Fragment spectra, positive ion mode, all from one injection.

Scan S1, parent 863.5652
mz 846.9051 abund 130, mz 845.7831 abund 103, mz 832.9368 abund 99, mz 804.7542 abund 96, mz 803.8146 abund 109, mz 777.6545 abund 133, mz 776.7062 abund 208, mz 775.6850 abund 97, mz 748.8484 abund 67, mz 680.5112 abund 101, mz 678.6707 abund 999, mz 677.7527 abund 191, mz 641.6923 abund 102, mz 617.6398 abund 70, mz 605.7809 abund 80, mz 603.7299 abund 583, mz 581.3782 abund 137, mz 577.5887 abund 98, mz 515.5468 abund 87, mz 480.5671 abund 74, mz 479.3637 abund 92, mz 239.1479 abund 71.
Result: Ion formula probably C45H84O13P+. Another ion of the same compound would help confirm this. Some main peaks are unassigned, so the spectrum may be mixed. Eluted at 48.6 min.

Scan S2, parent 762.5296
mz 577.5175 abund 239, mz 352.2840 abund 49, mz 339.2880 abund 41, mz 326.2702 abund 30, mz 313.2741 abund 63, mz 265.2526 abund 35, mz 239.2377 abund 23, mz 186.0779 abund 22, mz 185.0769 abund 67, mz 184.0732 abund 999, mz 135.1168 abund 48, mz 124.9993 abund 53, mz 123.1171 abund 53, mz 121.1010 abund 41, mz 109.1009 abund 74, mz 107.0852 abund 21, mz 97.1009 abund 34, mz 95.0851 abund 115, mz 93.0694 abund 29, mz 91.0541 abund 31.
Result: Main product ions: 577.5175 C37H69O4+, 184.0732 C5H15NO4P+, 109.1009 C8H13+, 95.0851 C7H11+. A weak lead: PS 34:1, C40H76NO10P, [M+H]+. Eluted at 49.2 min.

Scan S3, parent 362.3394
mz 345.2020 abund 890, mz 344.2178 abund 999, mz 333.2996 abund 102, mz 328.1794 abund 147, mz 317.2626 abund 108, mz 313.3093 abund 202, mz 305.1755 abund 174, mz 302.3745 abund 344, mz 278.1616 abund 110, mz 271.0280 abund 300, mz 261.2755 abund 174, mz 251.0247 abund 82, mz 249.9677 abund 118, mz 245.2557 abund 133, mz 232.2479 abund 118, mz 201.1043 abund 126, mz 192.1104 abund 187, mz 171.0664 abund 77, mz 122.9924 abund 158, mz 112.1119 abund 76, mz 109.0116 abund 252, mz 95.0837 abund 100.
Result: Low-mass fragments fit 112.1119 C7H14N+. Eluted at 46.3 min.

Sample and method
Source: Homo sapiens
Mass spectrometer: LTQ Orbitrap Velos
This injection: treatment: mock infection (no virus); time: 0 h; method: lipidomics LC-MS/MS, positive mode, HSS T3, LTQ Orbitrap Velos; material: primary lung fibroblasts
Title: Primary human fibroblasts lipidome response to an icMERS coronavirus
Keywords: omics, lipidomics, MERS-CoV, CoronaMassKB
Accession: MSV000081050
